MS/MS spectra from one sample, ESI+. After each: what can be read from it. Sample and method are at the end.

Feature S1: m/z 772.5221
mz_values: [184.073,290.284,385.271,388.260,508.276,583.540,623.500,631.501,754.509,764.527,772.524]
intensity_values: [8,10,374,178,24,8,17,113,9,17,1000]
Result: Likely the lipid PE O-40:9 (C45H74NO7P, [M+H]+). Confidence 0.71. RT 6.2 min.
Peak formulas, by exact mass: 388.260: C20H39NO4P+ | 772.524: precursor

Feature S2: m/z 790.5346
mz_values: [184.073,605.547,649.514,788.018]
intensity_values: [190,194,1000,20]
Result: Ion formula probably C45H77NO8P+. Class: Glycerophospholipids. Confidence 0.89. RT 6.4 min.

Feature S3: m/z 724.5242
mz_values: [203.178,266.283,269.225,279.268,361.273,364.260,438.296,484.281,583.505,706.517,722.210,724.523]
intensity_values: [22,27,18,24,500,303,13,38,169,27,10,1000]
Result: Tentatively the lipid PE O-36:5 (C41H74NO7P, [M+H]+). Confidence 0.59. RT 6.5 min.
Peak formulas, by exact mass: 203.178: C15H23+ | 266.283: C18H36N+ | 279.268: C19H35O+ | 361.273: C23H37O3+ | 364.260: C18H39NO4P+ | 484.281: C25H43NO6P+ | 583.505: C39H67O3+ | 706.517: C41H73NO6P+ | 724.523: precursor

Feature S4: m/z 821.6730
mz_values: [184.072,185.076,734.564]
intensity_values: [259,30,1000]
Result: The ion is C45H94N2O8P+. A better scan would help confirm this. RT 6.6 min.

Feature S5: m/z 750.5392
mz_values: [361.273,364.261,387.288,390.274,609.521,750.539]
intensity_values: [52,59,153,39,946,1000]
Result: The ion is C43H77NO7P+. RT 6.7 min.

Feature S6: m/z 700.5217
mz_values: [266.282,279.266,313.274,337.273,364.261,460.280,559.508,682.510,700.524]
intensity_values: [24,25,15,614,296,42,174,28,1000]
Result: Tentatively the lipid PE O-34:3 (C39H74NO7P, [M+H]+). Confidence 0.58. RT 6.8 min.
Peak formulas, by exact mass: 337.273: C21H37O3+ | 364.261: C18H39NO4P+ | 460.280: C23H43NO6P+ | 559.508: C37H67O3+ | 700.524: precursor

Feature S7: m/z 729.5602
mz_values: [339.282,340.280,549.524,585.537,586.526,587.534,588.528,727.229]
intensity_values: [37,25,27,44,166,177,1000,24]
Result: Ranked ion formulas (unconfirmed): C40H77N2O9+ 0.33. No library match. RT 6.8 min.

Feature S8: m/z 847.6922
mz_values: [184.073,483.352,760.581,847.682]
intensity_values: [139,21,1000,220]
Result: Tentatively the lipid PC 39:1 (C47H92NO8P, [M+NH4]+). A better scan would help confirm this. Confidence 0.66. RT 6.8 min.
Peak formulas, by exact mass: 760.581: C42H83NO8P+ | 847.682: precursor

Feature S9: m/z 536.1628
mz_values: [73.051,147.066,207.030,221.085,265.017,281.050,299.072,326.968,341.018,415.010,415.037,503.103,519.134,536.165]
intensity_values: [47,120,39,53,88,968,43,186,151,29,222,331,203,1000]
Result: Likely siloxane background ion. Confidence 0.95. RT 6.9 min.

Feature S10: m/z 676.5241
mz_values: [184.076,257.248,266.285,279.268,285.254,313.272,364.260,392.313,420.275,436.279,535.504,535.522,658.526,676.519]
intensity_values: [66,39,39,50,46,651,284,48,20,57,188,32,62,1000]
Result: No formula scored well. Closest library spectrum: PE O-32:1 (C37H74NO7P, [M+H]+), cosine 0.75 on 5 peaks; too weak to name it. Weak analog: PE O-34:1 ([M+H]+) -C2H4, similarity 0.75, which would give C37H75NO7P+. RT 7.1 min.

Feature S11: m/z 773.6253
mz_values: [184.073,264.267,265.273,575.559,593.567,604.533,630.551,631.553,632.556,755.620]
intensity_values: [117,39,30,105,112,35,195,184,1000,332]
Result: Precursor loses H2O to 755.620, C6H12O6 to 593.567. No formula scored well. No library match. RT 7.2 min.

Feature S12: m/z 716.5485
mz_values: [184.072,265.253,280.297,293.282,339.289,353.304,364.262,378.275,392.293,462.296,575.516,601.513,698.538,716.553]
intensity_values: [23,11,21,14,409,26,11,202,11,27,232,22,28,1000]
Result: Ranked ion formulas (unconfirmed): C42H74N3O6+ 0.28. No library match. RT 7.4 min.

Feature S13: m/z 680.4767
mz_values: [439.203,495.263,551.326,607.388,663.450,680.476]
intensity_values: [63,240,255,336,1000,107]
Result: Likely Tris(2,4-di-tert-butylphenyl)phosphate, CC(C)(C)c1ccc(OP(=O)(Oc2ccc(C(C)(C)C)cc2C(C)(C)C)Oc2ccc(C(C)(C)C)cc2C(C)(C)C)c(C(C)(C)C)c1 or a close isomer (C42H63O4P, [M+NH4]+). Class: Organic phosphoric acids and derivatives. Confidence 0.78. RT 7.5 min.
Peak formulas, by exact mass: 439.203: C26H32O4P+ | 495.263: C30H40O4P+ | 551.326: C34H48O4P+ | 607.388: C38H56O4P+ | 663.450: C42H64O4P+ | 680.476: precursor
Candidates for C42H63O4P [M+NH4]+, with the chance of each: 0.36 Tris(2,4-di-tert-butylphenyl)phosphate, CC(C)(C)c1ccc(OP(=O)(Oc2ccc(C(C)(C)C)cc2C(C)(C)C)Oc2ccc(C(C)(C)C)cc2C(C)(C)C)c(C(C)(C)C)c1 | 0.04 tris(3,5-ditert-butylphenyl) phosphate, CC(C)(C)c1cc(OP(=O)(Oc2cc(C(C)(C)C)cc(C(C)(C)C)c2)Oc2cc(C(C)(C)C)cc(C(C)(C)C)c2)cc(C(C)(C)C)c1 | 0.60 not listed

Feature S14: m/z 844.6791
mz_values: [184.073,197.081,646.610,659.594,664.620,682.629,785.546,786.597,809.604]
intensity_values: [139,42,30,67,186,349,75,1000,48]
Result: The ion is C48H94NO10+. A better scan would help confirm this. RT 7.6 min.

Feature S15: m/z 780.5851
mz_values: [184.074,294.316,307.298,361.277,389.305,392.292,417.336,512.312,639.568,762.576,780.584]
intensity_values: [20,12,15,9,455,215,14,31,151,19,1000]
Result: Tentatively the lipid PE O-40:5 (C45H82NO7P, [M+H]+). Confidence 0.52. RT 7.6 min.
Peak formulas, by exact mass: 389.305: C25H41O3+ | 392.292: C20H43NO4P+ | 512.312: C27H47NO6P+ | 639.568: C43H75O3+ | 762.576: C45H81NO6P+ | 780.584: precursor

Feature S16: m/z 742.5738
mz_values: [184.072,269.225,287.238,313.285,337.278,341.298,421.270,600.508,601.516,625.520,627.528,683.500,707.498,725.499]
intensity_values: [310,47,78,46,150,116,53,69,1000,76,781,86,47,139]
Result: Ranked ion formulas (unconfirmed): C42H81NO7P+ 0.39. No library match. RT 7.7 min.

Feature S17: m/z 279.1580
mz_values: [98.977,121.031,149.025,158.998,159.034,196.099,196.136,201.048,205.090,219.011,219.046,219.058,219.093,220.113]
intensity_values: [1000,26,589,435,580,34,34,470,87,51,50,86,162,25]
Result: Reads as calcium adduct ion (CaC10H27N2O4+). Confidence 0.73. RT 7.7 min.

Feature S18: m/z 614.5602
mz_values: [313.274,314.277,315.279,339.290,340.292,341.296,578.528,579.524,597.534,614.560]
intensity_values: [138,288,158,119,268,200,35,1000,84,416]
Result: Ion formula probably C37H74NO5+. What was isolated is the M+2 isotope of that ion. Confidence 0.84. RT 7.9 min.

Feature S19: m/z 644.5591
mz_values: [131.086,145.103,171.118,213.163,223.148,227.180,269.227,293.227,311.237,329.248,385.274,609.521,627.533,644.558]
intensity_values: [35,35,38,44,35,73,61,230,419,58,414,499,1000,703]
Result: Ion formula probably C41H74NO4+. RT 7.9 min.
Peak formulas, by exact mass: 213.163: C16H21+ | 227.180: C17H23+ | 269.227: C20H29+ | 293.227: C22H29+ | 311.237: C22H31O+ | 329.248: C22H33O2+ | 609.521: C41H69O3+ | 627.533: C41H71O4+ | 644.558: precursor

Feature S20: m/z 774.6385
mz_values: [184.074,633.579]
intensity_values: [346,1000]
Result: Likely the lipid PC O-36:1 (C44H88NO7P, [M+H]+). A better scan would help confirm this. Confidence 0.79. RT 7.9 min.
Peak formulas, by exact mass: 633.579: C41H77O4+

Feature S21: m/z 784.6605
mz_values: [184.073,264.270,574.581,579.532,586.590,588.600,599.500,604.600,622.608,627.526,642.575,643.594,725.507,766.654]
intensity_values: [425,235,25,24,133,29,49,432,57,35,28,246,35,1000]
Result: Precursor loses H2O to 766.654, C6H12O6 to 604.600. No formula scored well. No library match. RT 7.9 min.

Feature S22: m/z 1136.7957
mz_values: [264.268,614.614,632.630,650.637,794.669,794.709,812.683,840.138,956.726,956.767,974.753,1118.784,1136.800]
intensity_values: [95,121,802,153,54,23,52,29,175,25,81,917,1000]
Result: The ion is C60H114NO18+. Confidence 0.97. RT 7.9 min.
Peak formulas, by exact mass: 264.268: C18H34N+ | 632.630: C42H82NO2+ | 650.637: C46H82O+• | 794.669: C44H92NO10+ | 956.726: C50H102NO15+ | 974.753: C54H104NO13+ | 1136.800: precursor

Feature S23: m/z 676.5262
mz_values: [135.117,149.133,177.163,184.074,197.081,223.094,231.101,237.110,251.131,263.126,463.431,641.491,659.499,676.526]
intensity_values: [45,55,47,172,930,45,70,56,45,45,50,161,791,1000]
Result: Precursor loses H2O + NH3 to 641.491. Low-mass fragments fit 149.133 C11H17+. No formula scored well. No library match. RT 8.0 min.

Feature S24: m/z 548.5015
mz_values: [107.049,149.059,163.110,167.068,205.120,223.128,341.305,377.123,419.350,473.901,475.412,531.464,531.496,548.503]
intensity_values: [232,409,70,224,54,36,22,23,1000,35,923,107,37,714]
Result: Likely Irganox 1076, CCCCCCCCCCCCCCCCCCOC(=O)CCc1cc(C(C)(C)C)c(O)c(C(C)(C)C)c1 or a close isomer (C35H62O3, [M+NH4]+). Class: Fatty Acyls. Confidence 0.86. RT 8.2 min.
Peak formulas, by exact mass: 107.049: C7H7O+ | 149.059: C9H9O2+ | 419.350: C27H47O3+ | 475.412: C31H55O3+ | 548.503: precursor
Candidates for C35H62O3 [M+NH4]+, with the chance of each: 0.38 Irganox 1076, CCCCCCCCCCCCCCCCCCOC(=O)CCc1cc(C(C)(C)C)c(O)c(C(C)(C)C)c1 | 0.03 octadecyl 3-(2,3-ditert-butyl-4-hydroxyphenyl)propanoate, CCCCCCCCCCCCCCCCCCOC(=O)CCc1ccc(O)c(C(C)(C)C)c1C(C)(C)C | 0.59 not listed

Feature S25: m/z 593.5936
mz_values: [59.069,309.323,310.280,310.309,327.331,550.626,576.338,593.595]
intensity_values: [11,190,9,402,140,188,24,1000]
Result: The ion is C38H77N2O2+. A better scan would help confirm this. RT 8.2 min.

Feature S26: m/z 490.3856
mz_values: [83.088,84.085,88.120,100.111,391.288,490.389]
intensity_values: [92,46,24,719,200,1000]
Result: Likely formula C30H51NO4 ([M+H]+, ion C30H52NO4+). Confidence 0.86. RT 8.3 min.
Peak formulas, by exact mass: 100.111: C6H14N+ | 490.389: precursor

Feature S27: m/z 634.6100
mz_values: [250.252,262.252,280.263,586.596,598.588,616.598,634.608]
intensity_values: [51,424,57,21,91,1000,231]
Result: The ion is C41H80NO3+. RT 8.3 min.

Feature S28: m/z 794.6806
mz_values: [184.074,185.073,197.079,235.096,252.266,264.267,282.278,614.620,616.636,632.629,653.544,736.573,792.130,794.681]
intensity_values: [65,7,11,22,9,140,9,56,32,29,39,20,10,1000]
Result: Precursor loses C6H10O5 to 632.629, C6H12O6 to 614.620. No formula scored well. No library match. RT 8.4 min.

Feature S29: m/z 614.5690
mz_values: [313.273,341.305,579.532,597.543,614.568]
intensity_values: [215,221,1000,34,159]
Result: Likely formula C37H72O5 ([M+NH4]+, ion C37H76NO5+). Class: Glycerolipids. Confidence 0.90. RT 8.4 min.
Peak formulas, by exact mass: 313.273: C19H37O3+ | 341.305: C21H41O3+ | 579.532: C37H71O4+ | 614.568: precursor

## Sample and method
Organism: Mus musculus
Enos background: +/+
Material: kidney
Health: diabetic
Genotype: db/db
Data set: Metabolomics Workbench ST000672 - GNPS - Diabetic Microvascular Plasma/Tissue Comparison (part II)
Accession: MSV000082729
